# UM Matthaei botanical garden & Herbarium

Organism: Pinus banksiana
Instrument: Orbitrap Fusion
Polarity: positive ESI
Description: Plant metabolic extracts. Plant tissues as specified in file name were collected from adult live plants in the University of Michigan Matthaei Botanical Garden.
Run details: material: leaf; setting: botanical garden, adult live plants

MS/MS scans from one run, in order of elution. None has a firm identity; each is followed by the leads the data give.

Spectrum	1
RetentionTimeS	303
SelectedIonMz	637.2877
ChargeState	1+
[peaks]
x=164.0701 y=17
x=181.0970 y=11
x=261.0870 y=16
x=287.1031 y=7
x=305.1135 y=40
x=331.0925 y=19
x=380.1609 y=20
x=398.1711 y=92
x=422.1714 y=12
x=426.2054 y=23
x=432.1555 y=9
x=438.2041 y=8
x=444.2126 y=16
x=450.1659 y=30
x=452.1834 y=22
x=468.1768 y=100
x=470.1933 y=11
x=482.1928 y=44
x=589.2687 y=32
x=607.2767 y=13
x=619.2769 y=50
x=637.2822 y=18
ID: Best ion formula, uncertain: C33H41N4O9+.
Annotated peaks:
  164.0701: C9H10NO2+
  181.0970: C9H13N2O2+
  261.0870: C13H13N2O4+
  287.1031: C15H15N2O4+
  305.1135: C15H17N2O5+
  331.0925: C16H15N2O6+
  380.1609: C21H22N3O4+
  398.1711: C21H24N3O5+
  422.1714: C23H24N3O5+
  432.1555: C24H22N3O5+
  444.2126: C23H30N3O6+ (loss of C10H11NO3)
  450.1659: C24H24N3O6+ (loss of C9H17NO3)
  468.1768: C24H26N3O7+ (loss of C9H15NO2)
  470.1933: C24H28N3O7+ (loss of C9H13NO2)
  482.1928: C25H28N3O7+ (loss of C8H13NO2)
  589.2687: C32H37N4O7+ (loss of CH4O2)
  607.2767: C32H39N4O8+ (loss of CH2O)
  619.2769: C33H39N4O8+ (loss of H2O)
  637.2822: C33H41N4O9+ precursor

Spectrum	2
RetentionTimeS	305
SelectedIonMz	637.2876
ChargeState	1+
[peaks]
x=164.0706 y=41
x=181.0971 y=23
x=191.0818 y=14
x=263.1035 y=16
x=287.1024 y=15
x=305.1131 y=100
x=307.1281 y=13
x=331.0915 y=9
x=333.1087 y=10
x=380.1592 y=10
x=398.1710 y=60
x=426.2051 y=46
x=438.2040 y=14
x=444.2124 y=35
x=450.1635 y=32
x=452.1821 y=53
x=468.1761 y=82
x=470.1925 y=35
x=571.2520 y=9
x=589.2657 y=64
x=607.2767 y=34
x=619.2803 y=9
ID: Best ion formula, uncertain: C33H41N4O9+. This scan alone may not settle the call.
Annotated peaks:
  164.0706: C9H10NO2+
  181.0971: C9H13N2O2+
  191.0818: C10H11N2O2+
  263.1035: C13H15N2O4+
  287.1024: C15H15N2O4+
  305.1131: C15H17N2O5+
  307.1281: C15H19N2O5+
  331.0915: C16H15N2O6+
  333.1087: C16H17N2O6+
  380.1592: C21H22N3O4+
  398.1710: C21H24N3O5+
  438.2040: C24H28N3O5+ (loss of C9H13NO4)
  444.2124: C23H30N3O6+ (loss of C10H11NO3)
  450.1635: C21H26N2O9+•
  452.1821: C24H26N3O6+ (loss of C9H15NO3)
  468.1761: C24H26N3O7+ (loss of C9H15NO2)
  470.1925: C24H28N3O7+ (loss of C9H13NO2)
  589.2657: C32H37N4O7+ (loss of CH4O2)
  607.2767: C32H39N4O8+ (loss of CH2O)

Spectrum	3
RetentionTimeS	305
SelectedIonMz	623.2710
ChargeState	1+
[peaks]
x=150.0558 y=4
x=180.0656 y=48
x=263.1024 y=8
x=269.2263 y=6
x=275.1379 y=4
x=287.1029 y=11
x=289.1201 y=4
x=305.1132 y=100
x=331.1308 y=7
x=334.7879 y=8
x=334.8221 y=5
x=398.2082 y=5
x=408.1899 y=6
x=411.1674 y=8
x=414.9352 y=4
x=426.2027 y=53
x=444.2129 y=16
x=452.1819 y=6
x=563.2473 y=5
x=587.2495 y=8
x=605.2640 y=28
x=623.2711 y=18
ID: Ion C32H39N4O9+, likely [M+H]+ of C32H38N4O9; structure open.
Annotated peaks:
  150.0558: C8H8NO2+
  180.0656: C9H10NO3+
  263.1024: C13H15N2O4+
  269.2263: C20H29+
  275.1379: C15H19N2O3+
  287.1029: C15H15N2O4+
  305.1132: C15H17N2O5+
  331.1308: C17H19N2O5+
  398.2082: C22H28N3O4+
  426.2027: C23H28N3O5+ (loss of C9H11NO4)
  444.2129: C23H30N3O6+ (loss of C9H9NO3)
  452.1819: C24H26N3O6+ (loss of C8H13NO3)
  587.2495: C32H35N4O7+ (loss of 2 H2O)
  605.2640: C32H37N4O8+ (loss of H2O)
  623.2711: C32H39N4O9+ precursor

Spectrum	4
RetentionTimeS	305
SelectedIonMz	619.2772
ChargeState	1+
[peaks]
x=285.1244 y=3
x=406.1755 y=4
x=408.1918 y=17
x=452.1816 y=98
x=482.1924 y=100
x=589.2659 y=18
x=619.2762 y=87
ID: Ion C33H39N4O8+, likely [M+H]+ of C33H38N4O8; structure open.
Annotated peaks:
  408.1918: C23H26N3O4+
  452.1816: C24H26N3O6+ (loss of C9H13NO2)
  482.1924: C25H28N3O7+ (loss of C8H11NO)
  589.2659: C32H37N4O7+ (loss of CH2O)
  619.2762: C33H39N4O8+ precursor

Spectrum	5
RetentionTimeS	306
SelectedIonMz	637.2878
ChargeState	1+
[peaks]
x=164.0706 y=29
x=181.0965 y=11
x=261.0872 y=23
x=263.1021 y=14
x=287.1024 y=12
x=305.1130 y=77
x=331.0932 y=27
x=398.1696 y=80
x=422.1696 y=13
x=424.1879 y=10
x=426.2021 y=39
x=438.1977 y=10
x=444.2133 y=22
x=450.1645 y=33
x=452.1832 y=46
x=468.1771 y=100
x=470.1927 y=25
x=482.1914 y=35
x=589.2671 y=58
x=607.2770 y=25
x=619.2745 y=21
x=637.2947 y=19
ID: Ion C33H41N4O9+, likely [M+H]+ of C33H40N4O9; structure open. This scan alone may not settle the call.
Annotated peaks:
  164.0706: C9H10NO2+
  181.0965: C9H13N2O2+
  261.0872: C13H13N2O4+
  263.1021: C13H15N2O4+
  287.1024: C15H15N2O4+
  305.1130: C15H17N2O5+
  331.0932: C16H15N2O6+
  398.1696: C21H24N3O5+
  422.1696: C23H24N3O5+
  424.1879: C23H26N3O5+
  426.2021: C23H28N3O5+
  444.2133: C23H30N3O6+ (loss of C10H11NO3)
  450.1645: C24H24N3O6+ (loss of C9H17NO3)
  452.1832: C24H26N3O6+ (loss of C9H15NO3)
  468.1771: C24H26N3O7+ (loss of C9H15NO2)
  470.1927: C24H28N3O7+ (loss of C9H13NO2)
  482.1914: C25H28N3O7+ (loss of C8H13NO2)
  589.2671: C32H37N4O7+ (loss of CH4O2)
  607.2770: C32H39N4O8+ (loss of CH2O)
  619.2745: C33H39N4O8+ (loss of H2O)
  637.2947: C33H41N4O9+ precursor

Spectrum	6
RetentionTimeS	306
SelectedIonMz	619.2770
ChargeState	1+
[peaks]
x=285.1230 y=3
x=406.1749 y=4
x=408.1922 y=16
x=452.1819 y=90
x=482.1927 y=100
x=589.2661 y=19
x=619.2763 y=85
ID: Ion C33H39N4O8+, likely [M+H]+ of C33H38N4O8; structure open.
Annotated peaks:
  406.1749: C23H24N3O4+
  408.1922: C23H26N3O4+
  452.1819: C24H26N3O6+ (loss of C9H13NO2)
  482.1927: C25H28N3O7+ (loss of C8H11NO)
  589.2661: C32H37N4O7+ (loss of CH2O)
  619.2763: C33H39N4O8+ precursor

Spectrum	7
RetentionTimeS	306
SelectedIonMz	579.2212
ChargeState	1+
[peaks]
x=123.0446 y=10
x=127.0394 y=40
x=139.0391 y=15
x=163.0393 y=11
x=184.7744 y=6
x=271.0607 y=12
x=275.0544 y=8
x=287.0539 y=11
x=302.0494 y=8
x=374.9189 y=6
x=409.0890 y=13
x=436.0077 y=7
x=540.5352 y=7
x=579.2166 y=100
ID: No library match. Tentative formulas, best first: C25H40O13P+ (score 0.14, explains 76%). Small ions: 139.0391 C7H7O3+, 127.0394 C6H7O3+, 123.0446 C7H7O2+.

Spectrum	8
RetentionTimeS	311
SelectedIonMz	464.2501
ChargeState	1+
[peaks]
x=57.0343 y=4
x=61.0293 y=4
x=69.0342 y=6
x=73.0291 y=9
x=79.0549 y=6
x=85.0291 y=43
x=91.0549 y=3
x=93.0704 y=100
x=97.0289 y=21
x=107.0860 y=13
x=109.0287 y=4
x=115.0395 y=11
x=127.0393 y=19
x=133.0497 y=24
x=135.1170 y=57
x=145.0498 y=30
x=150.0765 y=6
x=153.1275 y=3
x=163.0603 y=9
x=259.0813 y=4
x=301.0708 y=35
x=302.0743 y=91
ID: [M+NH4]+ of C21H34O10; a weak lead is CC1(C)C2CC=C(COC3OC(COC4OCC(O)C(O)C4O)C(O)C(O)C3O)C1C2 or something close to it. Class: Prenol lipids.
Annotated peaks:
  69.0342: C4H5O+
  73.0291: C3H5O2+
  79.0549: C6H7+
  85.0291: C4H5O2+
  93.0704: C7H9+
  97.0289: C5H5O2+
  107.0860: C8H11+
  115.0395: C5H7O3+
  127.0393: C6H7O3+
  133.0497: C5H9O4+
  135.1170: C10H15+
  145.0498: C6H9O4+
  150.0765: C5H12NO4+
  163.0603: C6H11O5+

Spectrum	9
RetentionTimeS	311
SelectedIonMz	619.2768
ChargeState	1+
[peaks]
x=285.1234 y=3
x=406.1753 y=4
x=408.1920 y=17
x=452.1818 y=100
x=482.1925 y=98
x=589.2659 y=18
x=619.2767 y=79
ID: Ion C33H39N4O8+, likely [M+H]+ of C33H38N4O8; structure open.
Annotated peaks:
  406.1753: C23H24N3O4+
  408.1920: C23H26N3O4+
  452.1818: C24H26N3O6+ (loss of C9H13NO2)
  482.1925: C25H28N3O7+ (loss of C8H11NO)
  589.2659: C32H37N4O7+ (loss of CH2O)
  619.2767: C33H39N4O8+ precursor

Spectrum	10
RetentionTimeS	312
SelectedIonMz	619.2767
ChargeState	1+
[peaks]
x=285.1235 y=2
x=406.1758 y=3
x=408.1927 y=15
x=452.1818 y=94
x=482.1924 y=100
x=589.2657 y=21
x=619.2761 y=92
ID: Ion C33H39N4O8+, likely [M+H]+ of C33H38N4O8; structure open.
Annotated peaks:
  408.1927: C23H26N3O4+
  452.1818: C24H26N3O6+ (loss of C9H13NO2)
  482.1924: C25H28N3O7+ (loss of C8H11NO)
  589.2657: C32H37N4O7+ (loss of CH2O)
  619.2761: C33H39N4O8+ precursor

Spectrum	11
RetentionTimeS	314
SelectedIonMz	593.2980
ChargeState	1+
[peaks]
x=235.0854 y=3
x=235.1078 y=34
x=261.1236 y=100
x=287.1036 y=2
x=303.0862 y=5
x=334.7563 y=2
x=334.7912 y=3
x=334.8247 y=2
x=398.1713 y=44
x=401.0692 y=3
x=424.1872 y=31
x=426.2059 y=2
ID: Best ion formula, uncertain: C32H41N4O7+.
Annotated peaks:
  235.1078: C12H15N2O3+
  261.1236: C14H17N2O3+
  303.0862: C16H15O6+
  398.1713: C21H24N3O5+ (loss of C11H17NO2)
  424.1872: C23H26N3O5+ (loss of C9H15NO2)

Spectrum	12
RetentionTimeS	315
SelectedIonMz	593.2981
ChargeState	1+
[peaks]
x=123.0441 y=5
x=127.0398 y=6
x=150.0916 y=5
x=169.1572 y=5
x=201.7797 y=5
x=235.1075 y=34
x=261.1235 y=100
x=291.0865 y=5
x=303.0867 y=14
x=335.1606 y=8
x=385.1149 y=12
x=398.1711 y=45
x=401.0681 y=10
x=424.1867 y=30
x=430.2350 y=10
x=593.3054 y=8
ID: Best ion formula, uncertain: C32H41N4O7+.
Annotated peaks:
  123.0441: C7H7O2+
  127.0398: C6H7O3+
  150.0916: C9H12NO+
  235.1075: C12H15N2O3+
  261.1235: C14H17N2O3+
  335.1606: C17H23N2O5+
  385.1149: C18H17N4O6+
  398.1711: C21H24N3O5+ (loss of C11H17NO2)
  424.1867: C23H26N3O5+ (loss of C9H15NO2)
  430.2350: C23H32N3O5+ (loss of C9H9NO2)

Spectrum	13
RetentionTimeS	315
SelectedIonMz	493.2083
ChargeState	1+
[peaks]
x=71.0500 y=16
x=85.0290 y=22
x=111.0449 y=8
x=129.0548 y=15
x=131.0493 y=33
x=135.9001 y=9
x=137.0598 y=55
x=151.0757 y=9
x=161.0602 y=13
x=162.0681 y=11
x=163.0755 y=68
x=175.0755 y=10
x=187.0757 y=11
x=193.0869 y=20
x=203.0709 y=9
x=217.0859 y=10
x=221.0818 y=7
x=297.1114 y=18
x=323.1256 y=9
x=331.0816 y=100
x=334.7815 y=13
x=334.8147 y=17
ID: Best ion formula, uncertain: C25H33O10+.
Annotated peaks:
  71.0500: C4H7O+
  85.0290: C4H5O2+
  111.0449: C6H7O2+
  129.0548: C6H9O3+
  131.0493: C9H7O+
  137.0598: C8H9O2+
  151.0757: C9H11O2+
  161.0602: C10H9O2+
  162.0681: C10H10O2+•
  163.0755: C10H11O2+
  175.0755: C11H11O2+
  187.0757: C12H11O2+
  193.0869: C11H13O3+
  203.0709: C12H11O3+
  217.0859: C13H13O3+
  221.0818: C12H13O4+
  297.1114: C18H17O4+ (loss of C7H16O6)
  331.0816: C17H15O7+ (loss of C8H18O3)

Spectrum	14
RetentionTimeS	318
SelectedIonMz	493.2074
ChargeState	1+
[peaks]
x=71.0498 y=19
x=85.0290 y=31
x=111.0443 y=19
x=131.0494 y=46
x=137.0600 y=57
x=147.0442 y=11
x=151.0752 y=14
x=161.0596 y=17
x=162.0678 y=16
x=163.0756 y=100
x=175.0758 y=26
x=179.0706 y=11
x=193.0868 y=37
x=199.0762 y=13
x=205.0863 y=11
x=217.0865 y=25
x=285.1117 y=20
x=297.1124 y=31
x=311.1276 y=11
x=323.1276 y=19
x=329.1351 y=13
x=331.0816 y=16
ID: Ion C25H33O10+, likely [M+H]+ of C25H32O10; structure open.
Annotated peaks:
  71.0498: C4H7O+
  85.0290: C4H5O2+
  111.0443: C6H7O2+
  131.0494: C9H7O+
  137.0600: C8H9O2+
  147.0442: C9H7O2+
  151.0752: C9H11O2+
  161.0596: C10H9O2+
  162.0678: C10H10O2+•
  163.0756: C10H11O2+
  175.0758: C11H11O2+
  179.0706: C10H11O3+
  193.0868: C11H13O3+
  199.0762: C13H11O2+
  205.0863: C12H13O3+
  217.0865: C13H13O3+
  285.1117: C17H17O4+
  297.1124: C18H17O4+ (loss of C7H16O6)
  311.1276: C19H19O4+ (loss of C6H14O6)
  331.0816: C17H15O7+ (loss of C8H18O3)

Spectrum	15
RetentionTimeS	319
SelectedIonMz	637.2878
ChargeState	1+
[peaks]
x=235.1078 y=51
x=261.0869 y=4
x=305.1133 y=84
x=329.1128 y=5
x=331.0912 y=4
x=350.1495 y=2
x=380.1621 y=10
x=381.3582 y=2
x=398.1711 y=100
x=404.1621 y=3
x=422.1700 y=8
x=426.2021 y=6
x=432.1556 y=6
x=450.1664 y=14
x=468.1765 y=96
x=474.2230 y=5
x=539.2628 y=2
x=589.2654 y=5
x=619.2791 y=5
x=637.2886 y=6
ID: Ion C33H41N4O9+, likely [M+H]+ of C33H40N4O9; structure open. This scan alone may not settle the call.
Annotated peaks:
  235.1078: C12H15N2O3+
  261.0869: C13H13N2O4+
  305.1133: C15H17N2O5+
  329.1128: C17H17N2O5+
  398.1711: C21H24N3O5+
  422.1700: C23H24N3O5+
  426.2021: C23H28N3O5+
  432.1556: C24H22N3O5+
  450.1664: C24H24N3O6+ (loss of C9H17NO3)
  468.1765: C24H26N3O7+ (loss of C9H15NO2)
  474.2230: C24H32N3O7+ (loss of C9H9NO2)
  589.2654: C32H37N4O7+ (loss of CH4O2)
  619.2791: C33H39N4O8+ (loss of H2O)
  637.2886: C33H41N4O9+ precursor

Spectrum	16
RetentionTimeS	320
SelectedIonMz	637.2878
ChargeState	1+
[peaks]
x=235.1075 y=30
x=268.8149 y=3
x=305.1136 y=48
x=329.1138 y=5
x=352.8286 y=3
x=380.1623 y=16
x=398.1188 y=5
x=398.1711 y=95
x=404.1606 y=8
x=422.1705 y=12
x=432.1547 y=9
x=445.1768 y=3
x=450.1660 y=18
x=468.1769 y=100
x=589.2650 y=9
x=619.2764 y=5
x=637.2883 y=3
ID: Best ion formula, uncertain: C33H41N4O9+. This scan alone may not settle the call.
Annotated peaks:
  235.1075: C12H15N2O3+
  305.1136: C15H17N2O5+
  329.1138: C17H17N2O5+
  398.1188: C16H20N3O9+
  398.1711: C21H24N3O5+
  404.1606: C23H22N3O4+
  422.1705: C23H24N3O5+
  432.1547: C24H22N3O5+
  450.1660: C24H24N3O6+ (loss of C9H17NO3)
  468.1769: C24H26N3O7+ (loss of C9H15NO2)
  589.2650: C32H37N4O7+ (loss of CH4O2)
  619.2764: C33H39N4O8+ (loss of H2O)
  637.2883: C33H41N4O9+ precursor

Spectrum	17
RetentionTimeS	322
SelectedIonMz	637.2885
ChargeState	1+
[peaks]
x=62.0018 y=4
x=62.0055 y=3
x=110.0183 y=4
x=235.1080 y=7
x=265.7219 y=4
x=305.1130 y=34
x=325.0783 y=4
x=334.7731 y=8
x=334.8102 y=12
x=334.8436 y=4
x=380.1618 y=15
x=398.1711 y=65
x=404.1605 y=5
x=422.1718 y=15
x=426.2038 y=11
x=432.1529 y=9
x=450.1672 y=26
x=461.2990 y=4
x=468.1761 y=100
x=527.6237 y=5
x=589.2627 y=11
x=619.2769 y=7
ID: Best ion formula, uncertain: C33H41N4O9+. This scan alone may not settle the call.
Annotated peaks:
  235.1080: C12H15N2O3+
  305.1130: C15H17N2O5+
  325.0783: C12H13N4O7+
  380.1618: C21H22N3O4+
  398.1711: C21H24N3O5+
  404.1605: C23H22N3O4+
  422.1718: C23H24N3O5+
  426.2038: C23H28N3O5+
  450.1672: C24H24N3O6+ (loss of C9H17NO3)
  468.1761: C24H26N3O7+ (loss of C9H15NO2)
  619.2769: C33H39N4O8+ (loss of H2O)

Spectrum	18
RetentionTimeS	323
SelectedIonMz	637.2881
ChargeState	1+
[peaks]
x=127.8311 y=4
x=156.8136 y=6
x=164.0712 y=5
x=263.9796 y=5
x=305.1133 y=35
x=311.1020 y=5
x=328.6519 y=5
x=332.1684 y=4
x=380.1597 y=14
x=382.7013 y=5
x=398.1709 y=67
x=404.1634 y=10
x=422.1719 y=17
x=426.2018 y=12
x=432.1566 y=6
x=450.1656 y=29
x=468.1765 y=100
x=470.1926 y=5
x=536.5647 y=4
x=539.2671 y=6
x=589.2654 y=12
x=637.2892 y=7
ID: Best ion formula, uncertain: C33H41N4O9+. This scan alone may not settle the call.
Annotated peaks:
  164.0712: C9H10NO2+
  305.1133: C15H17N2O5+
  311.1020: C17H15N2O4+
  332.1684: C10H26N3O9+
  380.1597: C21H22N3O4+
  398.1709: C21H24N3O5+
  422.1719: C23H24N3O5+
  426.2018: C23H28N3O5+
  432.1566: C24H22N3O5+
  450.1656: C24H24N3O6+ (loss of C9H17NO3)
  468.1765: C24H26N3O7+ (loss of C9H15NO2)
  470.1926: C24H28N3O7+ (loss of C9H13NO2)
  589.2654: C32H37N4O7+ (loss of CH4O2)
  637.2892: C33H41N4O9+ precursor

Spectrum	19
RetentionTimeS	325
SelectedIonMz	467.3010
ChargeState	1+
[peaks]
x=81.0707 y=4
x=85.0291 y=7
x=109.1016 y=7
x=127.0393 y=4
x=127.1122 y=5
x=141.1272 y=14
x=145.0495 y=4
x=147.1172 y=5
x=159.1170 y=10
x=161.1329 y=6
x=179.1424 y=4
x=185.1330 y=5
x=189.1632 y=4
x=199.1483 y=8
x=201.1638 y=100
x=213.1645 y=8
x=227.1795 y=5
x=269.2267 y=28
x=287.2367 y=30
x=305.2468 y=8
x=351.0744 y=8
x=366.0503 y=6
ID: Best ion formula, uncertain: C26H43O7+.
Annotated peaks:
  81.0707: C6H9+
  85.0291: C4H5O2+
  109.1016: C8H13+
  127.0393: C6H7O3+
  127.1122: C8H15O+
  141.1272: C9H17O+
  145.0495: C6H9O4+
  147.1172: C11H15+
  159.1170: C12H15+
  161.1329: C12H17+
  185.1330: C14H17+
  199.1483: C15H19+
  201.1638: C15H21+
  213.1645: C16H21+
  227.1795: C17H23+
  269.2267: C20H29+ (loss of C6H14O7)
  287.2367: C20H31O+ (loss of C6H12O6)
  305.2468: C20H33O2+ (loss of C6H10O5)

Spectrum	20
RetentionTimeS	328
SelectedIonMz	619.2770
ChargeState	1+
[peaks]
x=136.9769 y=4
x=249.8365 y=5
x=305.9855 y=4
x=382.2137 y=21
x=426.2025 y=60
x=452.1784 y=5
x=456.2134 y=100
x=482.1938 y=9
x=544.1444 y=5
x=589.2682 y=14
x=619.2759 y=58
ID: Best ion formula, uncertain: C33H39N4O8+. This scan alone may not settle the call.
Annotated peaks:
  382.2137: C22H28N3O3+
  426.2025: C23H28N3O5+ (loss of C10H11NO3)
  456.2134: C24H30N3O6+ (loss of C9H9NO2)
  482.1938: C25H28N3O7+ (loss of C8H11NO)
  589.2682: C32H37N4O7+ (loss of CH2O)
  619.2759: C33H39N4O8+ precursor

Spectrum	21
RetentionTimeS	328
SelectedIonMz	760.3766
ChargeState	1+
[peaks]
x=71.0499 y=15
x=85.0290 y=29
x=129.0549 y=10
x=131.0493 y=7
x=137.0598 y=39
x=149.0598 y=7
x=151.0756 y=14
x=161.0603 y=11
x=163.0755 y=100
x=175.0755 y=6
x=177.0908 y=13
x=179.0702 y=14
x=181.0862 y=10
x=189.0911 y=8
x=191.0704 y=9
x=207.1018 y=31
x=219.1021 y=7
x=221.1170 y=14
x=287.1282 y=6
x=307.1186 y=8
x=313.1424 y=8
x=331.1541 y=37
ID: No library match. Formula: undetermined. Small ions: 129.0549 C6H9O3+, 85.0290 C4H5O2+, 71.0499 C4H7O+.

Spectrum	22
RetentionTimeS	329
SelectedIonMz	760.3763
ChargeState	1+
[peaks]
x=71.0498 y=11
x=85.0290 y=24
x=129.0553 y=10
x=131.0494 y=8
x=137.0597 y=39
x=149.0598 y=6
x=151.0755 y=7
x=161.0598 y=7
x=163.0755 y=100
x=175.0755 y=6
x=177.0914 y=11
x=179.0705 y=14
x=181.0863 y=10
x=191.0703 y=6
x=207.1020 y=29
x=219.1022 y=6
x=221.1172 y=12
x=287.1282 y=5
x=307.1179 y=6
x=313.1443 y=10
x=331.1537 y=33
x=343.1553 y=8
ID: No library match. Formula: undetermined. Small ions: 129.0553 C6H9O3+, 85.0290 C4H5O2+, 71.0498 C4H7O+.
